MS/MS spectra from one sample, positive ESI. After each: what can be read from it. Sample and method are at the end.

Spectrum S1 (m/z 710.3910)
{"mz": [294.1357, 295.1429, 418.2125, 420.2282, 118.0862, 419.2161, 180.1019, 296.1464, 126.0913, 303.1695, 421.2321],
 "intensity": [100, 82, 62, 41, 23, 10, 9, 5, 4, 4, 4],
 "label": ["C16H16N5O+", "", "C25H28N3O3+", "C25H30N3O3+", "C5H12NO2+", "", "C10H14NO2+", "", "C7H12NO+", "C17H23N2O3+", ""]}
Result: Ion formula probably C41H52N5O6+. Retention 4.4 min.

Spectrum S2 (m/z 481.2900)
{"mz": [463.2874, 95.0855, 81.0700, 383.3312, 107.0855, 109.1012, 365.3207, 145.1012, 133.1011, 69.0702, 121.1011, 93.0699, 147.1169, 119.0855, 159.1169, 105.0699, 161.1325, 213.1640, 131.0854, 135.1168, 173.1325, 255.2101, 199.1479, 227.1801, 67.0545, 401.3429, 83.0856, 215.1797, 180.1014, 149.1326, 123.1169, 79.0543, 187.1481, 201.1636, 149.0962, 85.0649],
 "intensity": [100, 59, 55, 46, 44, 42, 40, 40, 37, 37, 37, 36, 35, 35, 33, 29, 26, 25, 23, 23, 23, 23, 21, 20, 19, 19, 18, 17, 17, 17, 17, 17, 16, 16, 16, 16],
 "label": ["", "C7H11+", "C6H9+", "", "C8H11+", "C8H13+", "", "C11H13+", "C10H13+", "C5H9+", "", "C7H9+", "C11H15+", "C9H11+", "C12H15+", "C8H9+", "C12H17+", "C16H21+", "C10H11+", "C10H15+", "C13H17+", "C19H27+", "C15H19+", "C17H23+", "C5H7+", "", "C6H11+", "C16H23+", "", "C11H17+", "C9H15+", "C6H7+", "C14H19+", "C15H21+", "C10H13O+", "C5H9O+"]}
Result: Ion formula probably C28H42NaO5+. This ion alone may not settle the call. Retention 4.4 min.

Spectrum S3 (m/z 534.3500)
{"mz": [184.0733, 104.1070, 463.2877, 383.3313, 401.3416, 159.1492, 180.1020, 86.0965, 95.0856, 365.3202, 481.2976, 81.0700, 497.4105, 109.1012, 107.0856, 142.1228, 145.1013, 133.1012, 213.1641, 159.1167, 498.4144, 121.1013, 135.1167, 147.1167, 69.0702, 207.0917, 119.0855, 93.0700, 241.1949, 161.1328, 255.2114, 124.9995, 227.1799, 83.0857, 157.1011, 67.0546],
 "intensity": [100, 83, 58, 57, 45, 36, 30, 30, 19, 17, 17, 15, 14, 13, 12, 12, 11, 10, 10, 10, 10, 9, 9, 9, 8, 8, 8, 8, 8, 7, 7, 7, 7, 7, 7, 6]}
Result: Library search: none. Formula: undetermined. By mass alone: 161.1328 C12H17+, 159.1167 C12H15+, 157.1011 C12H13+, 147.1167 C11H15+, 145.1013 C11H13+, 135.1167 C10H15+, 133.1012 C10H13+, 119.0855 C9H11+, 109.1012 C8H13+, 107.0856 C8H11+, 104.1070 C5H14NO+, 95.0856 C7H11+, 93.0700 C7H9+, 86.0965 C5H12N+, 83.0857 C6H11+, 81.0700 C6H9+, 69.0702 C5H9+, 67.0546 C5H7+. Possible markers: 104.1070 (choline). Retention 4.4 min.

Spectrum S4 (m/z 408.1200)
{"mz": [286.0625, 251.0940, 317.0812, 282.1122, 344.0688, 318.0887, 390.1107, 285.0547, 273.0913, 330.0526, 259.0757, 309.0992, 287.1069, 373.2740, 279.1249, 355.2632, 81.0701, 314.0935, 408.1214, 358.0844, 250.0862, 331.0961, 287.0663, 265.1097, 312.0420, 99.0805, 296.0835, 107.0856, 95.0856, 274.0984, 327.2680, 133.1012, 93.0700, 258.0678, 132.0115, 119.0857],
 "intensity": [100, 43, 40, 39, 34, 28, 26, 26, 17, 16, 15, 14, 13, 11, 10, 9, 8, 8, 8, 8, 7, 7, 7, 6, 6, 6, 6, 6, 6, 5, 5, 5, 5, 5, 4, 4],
 "label": ["C16H13ClNO2+ (loss of C4H10O4)", "C16H13NO2+•", "C17H16ClNO3+•", "", "C18H15ClNO4+ (loss of C2H8O2)", "C17H17ClNO3+ (loss of C3H6O3)", "C20H21ClNO5+ (loss of H2O)", "C16H12ClNO2+•", "C19H13O2+ (loss of CH10ClNO4)", "C17H13ClNO4+ (loss of C3H10O2)", "C18H11O2+ (loss of C2H12ClNO4)", "", "C17H18ClNO+•", "", "C18H17NO2+•", "", "C6H9+", "C18H17ClNO2+ (loss of C2H6O4)", "C20H23ClNO6+ precursor", "C19H17ClNO4+ (loss of CH6O2)", "", "C15H20ClO6+ (loss of C5H3N)", "", "", "C17H11ClNO3+ (loss of C3H12O3)", "C6H11O+", "C18H15ClNO+ (loss of C2H8O5)", "C8H11+", "C7H11+", "C16H17ClNO+ (loss of C4H6O5)", "", "C10H13+", "C7H9+", "C15H13ClNO+ (loss of C5H10O5)", "", "C9H11+"]}
Result: C20H23ClNO6+; most likely C20H22ClNO6 as [M+H]+. No structure assigned. Retention 4.6 min.
Chance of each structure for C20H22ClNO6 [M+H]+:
- CCOC(=O)C1C2=COCCN2C(C)=C(C(=O)OC)C1(O)c1ccccc1Cl (in silico): 0.15
- other: 0.85

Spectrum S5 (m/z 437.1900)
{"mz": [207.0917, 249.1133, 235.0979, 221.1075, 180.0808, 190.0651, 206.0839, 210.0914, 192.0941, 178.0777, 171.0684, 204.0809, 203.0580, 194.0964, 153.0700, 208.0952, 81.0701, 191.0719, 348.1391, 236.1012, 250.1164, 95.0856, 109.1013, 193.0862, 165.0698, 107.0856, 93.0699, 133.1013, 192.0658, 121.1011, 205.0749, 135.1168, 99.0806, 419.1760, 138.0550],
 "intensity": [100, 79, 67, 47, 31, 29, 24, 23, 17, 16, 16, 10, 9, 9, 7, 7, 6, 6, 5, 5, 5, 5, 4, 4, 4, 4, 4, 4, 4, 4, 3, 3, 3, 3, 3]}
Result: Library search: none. Candidate ion formulas, none certain: C21H29N2O8+ 0.19. By mass alone: 81.0701 C6H9+. Retention 4.6 min.

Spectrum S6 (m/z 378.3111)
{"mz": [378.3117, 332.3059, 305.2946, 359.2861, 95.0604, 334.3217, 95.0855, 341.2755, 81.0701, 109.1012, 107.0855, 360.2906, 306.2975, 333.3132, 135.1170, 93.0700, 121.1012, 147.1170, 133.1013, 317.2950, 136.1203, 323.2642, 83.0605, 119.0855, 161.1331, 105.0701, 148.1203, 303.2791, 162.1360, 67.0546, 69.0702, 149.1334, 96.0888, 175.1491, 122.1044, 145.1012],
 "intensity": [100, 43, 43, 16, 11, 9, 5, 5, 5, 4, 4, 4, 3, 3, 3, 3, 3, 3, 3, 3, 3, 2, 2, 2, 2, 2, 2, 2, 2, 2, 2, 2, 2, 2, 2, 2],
 "label": ["C22H40N3O2+ precursor", "C21H38N3+ (loss of CH2O2)", "C20H37N2+ (loss of C2H3NO2)", "", "C5H7N2+", "C21H40N3+ (loss of CO2)", "C7H11+", "", "C6H9+", "C8H13+", "C8H11+", "", "", "", "C10H15+", "C7H9+", "", "C11H15+", "C10H13+", "C21H37N2+ (loss of CH3NO2)", "", "", "C4H7N2+", "C9H11+", "C12H17+", "C8H9+", "", "C20H35N2+ (loss of C2H5NO2)", "", "C5H7+", "C5H9+", "", "", "", "", ""]}
Result: C22H40N3O2+; most likely C22H39N3O2 as [M+H]+. No structure assigned. Retention 4.7 min.

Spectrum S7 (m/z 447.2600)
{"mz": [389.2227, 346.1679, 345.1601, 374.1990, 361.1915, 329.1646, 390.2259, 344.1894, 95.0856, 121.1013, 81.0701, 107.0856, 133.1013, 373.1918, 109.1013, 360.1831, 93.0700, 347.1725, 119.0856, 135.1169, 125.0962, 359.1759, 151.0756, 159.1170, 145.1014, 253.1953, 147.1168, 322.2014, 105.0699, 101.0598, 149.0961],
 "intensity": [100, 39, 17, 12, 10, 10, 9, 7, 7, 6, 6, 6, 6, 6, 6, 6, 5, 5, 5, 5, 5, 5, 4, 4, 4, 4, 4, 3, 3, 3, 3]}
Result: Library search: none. Formula: undetermined. By mass alone: 133.1013 C10H13+, 109.1013 C8H13+, 107.0856 C8H11+, 95.0856 C7H11+, 93.0700 C7H9+, 81.0701 C6H9+. Retention 4.7 min.

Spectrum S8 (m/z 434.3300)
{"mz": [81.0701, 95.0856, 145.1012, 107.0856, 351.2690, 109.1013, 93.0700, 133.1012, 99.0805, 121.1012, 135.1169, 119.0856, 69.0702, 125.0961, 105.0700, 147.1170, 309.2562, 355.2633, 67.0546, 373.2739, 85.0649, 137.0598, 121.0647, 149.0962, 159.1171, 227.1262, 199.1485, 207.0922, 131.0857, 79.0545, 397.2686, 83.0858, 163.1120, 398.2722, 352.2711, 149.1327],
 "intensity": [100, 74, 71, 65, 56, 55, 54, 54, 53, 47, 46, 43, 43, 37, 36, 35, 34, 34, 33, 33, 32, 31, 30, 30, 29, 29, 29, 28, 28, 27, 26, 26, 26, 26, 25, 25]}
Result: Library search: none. Formula: undetermined. By mass alone: 159.1171 C12H15+, 149.1327 C11H17+, 147.1170 C11H15+, 145.1012 C11H13+, 135.1169 C10H15+, 133.1012 C10H13+, 131.0857 C10H11+, 119.0856 C9H11+, 109.1013 C8H13+, 107.0856 C8H11+, 105.0700 C8H9+, 95.0856 C7H11+, 93.0700 C7H9+, 83.0858 C6H11+, 81.0701 C6H9+, 79.0545 C6H7+, 69.0702 C5H9+, 67.0546 C5H7+. Retention 4.7 min.

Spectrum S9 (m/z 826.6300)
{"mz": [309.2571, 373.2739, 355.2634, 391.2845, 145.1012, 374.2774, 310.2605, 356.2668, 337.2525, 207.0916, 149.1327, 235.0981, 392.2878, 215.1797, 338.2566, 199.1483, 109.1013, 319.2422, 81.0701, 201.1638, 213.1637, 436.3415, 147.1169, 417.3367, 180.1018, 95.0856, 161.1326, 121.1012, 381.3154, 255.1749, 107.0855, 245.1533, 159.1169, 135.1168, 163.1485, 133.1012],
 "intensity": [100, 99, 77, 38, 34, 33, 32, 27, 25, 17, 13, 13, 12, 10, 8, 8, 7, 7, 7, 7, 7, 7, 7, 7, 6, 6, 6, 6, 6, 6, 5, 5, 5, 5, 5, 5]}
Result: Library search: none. Formula: undetermined. By mass alone: 161.1326 C12H17+, 159.1169 C12H15+, 149.1327 C11H17+, 147.1169 C11H15+, 145.1012 C11H13+, 135.1168 C10H15+, 109.1013 C8H13+, 107.0855 C8H11+, 95.0856 C7H11+, 81.0701 C6H9+. Retention 4.8 min.

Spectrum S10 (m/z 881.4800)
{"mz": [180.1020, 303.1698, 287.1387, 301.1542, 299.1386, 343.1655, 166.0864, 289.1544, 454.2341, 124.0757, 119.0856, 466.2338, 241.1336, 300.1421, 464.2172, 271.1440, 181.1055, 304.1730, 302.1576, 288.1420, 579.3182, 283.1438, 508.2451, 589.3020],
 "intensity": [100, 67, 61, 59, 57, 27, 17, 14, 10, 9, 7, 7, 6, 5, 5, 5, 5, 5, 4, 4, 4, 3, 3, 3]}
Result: Ion formula probably C44H74NaO16+. This ion alone may not settle the call. Retention 4.8 min.

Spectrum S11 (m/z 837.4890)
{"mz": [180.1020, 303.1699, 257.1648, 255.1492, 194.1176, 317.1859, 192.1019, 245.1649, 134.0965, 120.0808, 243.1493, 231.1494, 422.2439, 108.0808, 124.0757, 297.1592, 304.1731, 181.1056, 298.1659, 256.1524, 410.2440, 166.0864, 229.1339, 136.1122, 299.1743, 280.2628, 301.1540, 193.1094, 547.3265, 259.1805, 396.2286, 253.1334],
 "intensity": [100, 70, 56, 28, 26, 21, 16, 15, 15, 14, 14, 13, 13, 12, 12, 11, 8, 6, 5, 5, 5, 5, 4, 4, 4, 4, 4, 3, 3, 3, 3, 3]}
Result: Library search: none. Formula: undetermined. By mass alone: 134.0965 C9H12N+, 120.0808 C8H10N+, 108.0808 C7H10N+. Retention 4.9 min.

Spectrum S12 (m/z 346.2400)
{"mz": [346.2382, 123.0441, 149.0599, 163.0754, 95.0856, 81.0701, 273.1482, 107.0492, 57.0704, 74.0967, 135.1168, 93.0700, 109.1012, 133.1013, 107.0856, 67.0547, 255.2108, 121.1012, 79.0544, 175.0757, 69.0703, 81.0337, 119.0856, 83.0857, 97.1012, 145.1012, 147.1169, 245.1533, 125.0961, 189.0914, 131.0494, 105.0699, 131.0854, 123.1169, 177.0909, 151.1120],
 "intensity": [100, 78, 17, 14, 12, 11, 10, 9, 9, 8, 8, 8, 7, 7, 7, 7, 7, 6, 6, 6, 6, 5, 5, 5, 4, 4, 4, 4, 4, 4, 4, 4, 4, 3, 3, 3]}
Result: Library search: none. Candidate ion formulas, none certain: C18H36NO3S+ 0.50. By mass alone: 145.1012 C11H13+, 135.1168 C10H15+, 133.1013 C10H13+, 119.0856 C9H11+, 109.1012 C8H13+, 107.0856 C8H11+, 97.1012 C7H13+, 95.0856 C7H11+, 93.0700 C7H9+, 83.0857 C6H11+, 81.0701 C6H9+, 79.0544 C6H7+, 74.0967 C4H12N+, 69.0703 C5H9+, 67.0547 C5H7+, 57.0704 C4H9+. Retention 4.9 min.

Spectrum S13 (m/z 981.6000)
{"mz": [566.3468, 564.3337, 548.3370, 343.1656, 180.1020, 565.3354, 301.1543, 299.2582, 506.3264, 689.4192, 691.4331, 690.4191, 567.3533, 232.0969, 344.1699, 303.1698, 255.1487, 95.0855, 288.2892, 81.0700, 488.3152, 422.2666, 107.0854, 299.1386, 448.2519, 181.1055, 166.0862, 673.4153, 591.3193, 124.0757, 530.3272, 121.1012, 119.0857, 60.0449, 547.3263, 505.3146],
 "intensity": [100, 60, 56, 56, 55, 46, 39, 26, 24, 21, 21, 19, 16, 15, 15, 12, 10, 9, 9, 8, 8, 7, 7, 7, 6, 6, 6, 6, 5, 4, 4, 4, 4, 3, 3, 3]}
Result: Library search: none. Formula: undetermined. By mass alone: 107.0854 C8H11+, 95.0855 C7H11+, 81.0700 C6H9+. Retention 4.9 min.

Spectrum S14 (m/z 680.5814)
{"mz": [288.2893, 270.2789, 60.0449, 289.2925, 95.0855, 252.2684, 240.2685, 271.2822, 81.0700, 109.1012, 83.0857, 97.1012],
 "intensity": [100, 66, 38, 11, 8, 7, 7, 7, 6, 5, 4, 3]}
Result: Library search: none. Candidate ion formulas, none certain: C41H78NO6+ 0.70. Under C41H78NO6+: fragments: 288.2893 C17H38NO2+, 270.2789 C17H36NO+, 252.2684 C17H34N+, 240.2685 C16H34N+, 109.1012 C8H13+, 95.0855 C7H11+, 81.0700 C6H9+. Retention 5.0 min.

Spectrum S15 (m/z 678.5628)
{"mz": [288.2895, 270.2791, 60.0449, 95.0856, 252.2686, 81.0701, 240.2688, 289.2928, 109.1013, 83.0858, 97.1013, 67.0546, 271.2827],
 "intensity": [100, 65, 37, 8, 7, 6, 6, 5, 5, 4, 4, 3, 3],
 "label": ["C17H38NO2+", "C17H36NO+", "C2H6NO+", "C7H11+", "C17H34N+", "C6H9+", "C16H34N+", "", "C8H13+", "C6H11+", "", "", ""]}
Result: Ion formula probably C41H76NO6+. Retention 5.0 min.

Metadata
Source: Homo sapiens
Mass spectrometer: Q Exactive
Study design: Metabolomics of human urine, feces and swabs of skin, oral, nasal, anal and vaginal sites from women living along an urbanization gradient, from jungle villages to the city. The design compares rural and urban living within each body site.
Material: feces
Method: C18 positive ESI, Q Exactive
Extract: ethanol-water (9:1)
Clinical group: healthy
Title: Amerindians UrbanizationGradient
